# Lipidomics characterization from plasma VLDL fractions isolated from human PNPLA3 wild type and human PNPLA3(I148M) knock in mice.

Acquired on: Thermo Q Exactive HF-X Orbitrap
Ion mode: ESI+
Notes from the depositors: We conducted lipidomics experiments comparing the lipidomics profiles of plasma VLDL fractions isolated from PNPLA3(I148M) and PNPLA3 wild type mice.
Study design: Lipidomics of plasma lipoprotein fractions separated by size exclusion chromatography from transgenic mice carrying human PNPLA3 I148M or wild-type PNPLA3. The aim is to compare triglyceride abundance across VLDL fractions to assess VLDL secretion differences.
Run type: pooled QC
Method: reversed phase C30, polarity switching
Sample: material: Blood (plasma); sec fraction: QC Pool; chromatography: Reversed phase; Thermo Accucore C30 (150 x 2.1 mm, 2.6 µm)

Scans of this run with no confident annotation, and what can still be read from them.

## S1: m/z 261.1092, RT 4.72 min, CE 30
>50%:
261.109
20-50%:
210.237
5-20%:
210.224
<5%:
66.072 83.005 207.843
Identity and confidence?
The ion is C13H18NaO4+. This ion alone may not settle the call.

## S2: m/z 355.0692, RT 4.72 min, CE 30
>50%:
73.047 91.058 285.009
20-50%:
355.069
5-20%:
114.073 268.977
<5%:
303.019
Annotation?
Reads as siloxane background ion.

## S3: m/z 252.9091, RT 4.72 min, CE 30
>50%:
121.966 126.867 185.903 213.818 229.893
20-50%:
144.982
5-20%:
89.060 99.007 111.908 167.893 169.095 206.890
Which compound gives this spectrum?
Reads as inorganic or metal-containing ion.

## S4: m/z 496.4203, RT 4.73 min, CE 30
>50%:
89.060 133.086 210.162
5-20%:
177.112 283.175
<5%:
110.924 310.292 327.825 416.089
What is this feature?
Tentatively 3,6,9,12,15,18-Hexaoxadotriacontan-1-ol, CCCCCCCCCCCCCCOCCOCCOCCOCCOCCOCCO or a related isomer (C26H54O7, [M+NH4]+). Class: Organooxygen compounds.
Fragment ions: m/z 283.175 C12H27O7+
Candidates for C26H54O7 [M+NH4]+, with the chance of each: 3,6,9,12,15,18-Hexaoxadotriacontan-1-ol, CCCCCCCCCCCCCCOCCOCCOCCOCCOCCOCCO: 0.27; none of these: 0.73

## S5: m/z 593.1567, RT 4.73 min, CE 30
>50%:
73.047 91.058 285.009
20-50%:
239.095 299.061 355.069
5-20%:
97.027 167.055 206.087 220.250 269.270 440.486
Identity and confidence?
Reads as siloxane background ion.

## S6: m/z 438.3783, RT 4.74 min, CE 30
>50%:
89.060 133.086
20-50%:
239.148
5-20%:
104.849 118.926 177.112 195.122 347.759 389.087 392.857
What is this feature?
C23H52NO6+; most likely C23H48O6 as [M+NH4]+. No structure assigned. Class: Organooxygen compounds.
Fragment ions: m/z 195.122 C8H19O5+; m/z 239.148 C10H23O6+
Candidates for C23H48O6 [M+NH4]+, with the chance of each: 2-[2-[2-[2-(2-tridecoxyethoxy)ethoxy]ethoxy]ethoxy]ethanol, CCCCCCCCCCCCCOCCOCCOCCOCCOCCO: 0.13; CCCCCCCCCCCC(C)OCCOCCOCCOCCOCCO (in silico): 0.08; CCCCCCCC(CCCCC)OCCOCCOCCOCCOCCO: 0.03; none of these: 0.76

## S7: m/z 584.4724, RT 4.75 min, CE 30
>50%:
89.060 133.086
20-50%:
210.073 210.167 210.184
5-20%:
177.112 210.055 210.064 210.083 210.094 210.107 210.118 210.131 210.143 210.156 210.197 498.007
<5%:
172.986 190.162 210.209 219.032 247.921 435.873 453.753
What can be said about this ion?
C30H66NO9+; most likely C30H62O9 as [M+NH4]+. No structure assigned.
Fragment ions: m/z 89.060 C4H9O2+; m/z 133.086 C6H13O3+; m/z 177.112 C8H17O4+
Candidates for C30H62O9 [M+NH4]+, with the chance of each: CCCCCCCCCCCCCCOCCOCCOCCOCCOCCOCCOCCOCCO: 0.46; CCCCCCCCOCCOCCOCCOCCOCCOCCOCCOCCOCCCCCC: 0.04; CCCCCCCOCCOCCOCCOCCOCCOCCOCCOCCOCCCCCCC: 0.03; none of these: 0.47

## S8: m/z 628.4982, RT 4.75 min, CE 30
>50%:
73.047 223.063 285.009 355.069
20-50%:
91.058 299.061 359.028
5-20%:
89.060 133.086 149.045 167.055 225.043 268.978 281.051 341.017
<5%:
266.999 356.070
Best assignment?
Low-mass fragments fit 149.045 C5H9O5+, 133.086 C6H13O3+, 89.060 C4H9O2+. Formula: undetermined. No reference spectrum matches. The spectrum may be mixed.

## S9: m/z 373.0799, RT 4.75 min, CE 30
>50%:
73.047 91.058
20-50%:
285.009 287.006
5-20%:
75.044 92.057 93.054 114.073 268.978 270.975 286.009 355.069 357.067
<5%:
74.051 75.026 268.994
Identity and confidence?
Reads as siloxane background ion. The spectrum may be mixed.

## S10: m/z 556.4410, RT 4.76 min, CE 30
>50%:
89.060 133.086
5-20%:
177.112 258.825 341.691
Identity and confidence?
Tentatively Octaethylene glycol monododecyl ether, CCCCCCCCCCCCOCCOCCOCCOCCOCCOCCOCCOCCO or a related isomer (C28H58O9, [M+NH4]+). Class: Organooxygen compounds.
Fragment ions: m/z 89.060 C4H9O2+; m/z 133.086 C6H13O3+; m/z 177.112 C8H17O4+
Candidates for C28H58O9 [M+NH4]+, with the chance of each: Octaethylene glycol monododecyl ether, CCCCCCCCCCCCOCCOCCOCCOCCOCCOCCOCCOCCO: 0.45; none of these: 0.55

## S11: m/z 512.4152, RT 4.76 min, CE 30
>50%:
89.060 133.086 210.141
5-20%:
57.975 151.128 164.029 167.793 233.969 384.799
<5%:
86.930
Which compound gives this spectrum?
Tentative composition C26H58NO8+.
Fragment ions: m/z 89.060 C4H9O2+; m/z 133.086 C6H13O3+; m/z 210.141 C16H18+•
Candidates for C26H54O8 [M+NH4]+, with the chance of each: Dodecylheptaglycol, CCCCCCCCCCCCOCCOCCOCCOCCOCCOCCOCCO: 0.39; CCCCCCOCCOCCOCCOCCOCCOCCOCCOCCCCCC: 0.06; CCCCCCCOCCOCCOCCOCCOCCOCCOCCOCCCCC: 0.04; none of these: 0.51

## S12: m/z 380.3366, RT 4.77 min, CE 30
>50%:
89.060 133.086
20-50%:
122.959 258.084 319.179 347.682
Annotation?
Tentatively 3,6,9,12-Tetraoxatetracosan-1-ol, CCCCCCCCCCCCOCCOCCOCCOCCO or a related isomer (C20H42O5, [M+NH4]+).
Candidates for C20H42O5 [M+NH4]+, with the chance of each: 3,6,9,12-Tetraoxatetracosan-1-ol, CCCCCCCCCCCCOCCOCCOCCOCCO: 0.51; none of these: 0.49

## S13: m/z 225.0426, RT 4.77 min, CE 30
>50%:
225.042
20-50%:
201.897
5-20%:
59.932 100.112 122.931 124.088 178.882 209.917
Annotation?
Reads as inorganic or metal-containing ion.

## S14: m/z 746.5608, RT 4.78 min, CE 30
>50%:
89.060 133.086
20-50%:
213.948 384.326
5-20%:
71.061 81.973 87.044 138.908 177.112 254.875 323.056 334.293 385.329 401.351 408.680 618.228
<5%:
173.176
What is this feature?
Tentative composition C37H80NO13+. Class: Organooxygen compounds. A better scan would help confirm this.
Fragment ions: m/z 87.044 C4H7O2+; m/z 89.060 C4H9O2+; m/z 133.086 C6H13O3+; m/z 177.112 C8H17O4+; m/z 384.326 C26H42NO+

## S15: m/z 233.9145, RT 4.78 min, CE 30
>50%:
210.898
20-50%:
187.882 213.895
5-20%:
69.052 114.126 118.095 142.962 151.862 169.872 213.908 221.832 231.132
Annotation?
Reads as inorganic or metal-containing ion.

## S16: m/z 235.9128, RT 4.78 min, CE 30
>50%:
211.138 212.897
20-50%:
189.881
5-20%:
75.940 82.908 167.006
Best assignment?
Reads as inorganic or metal-containing ion.
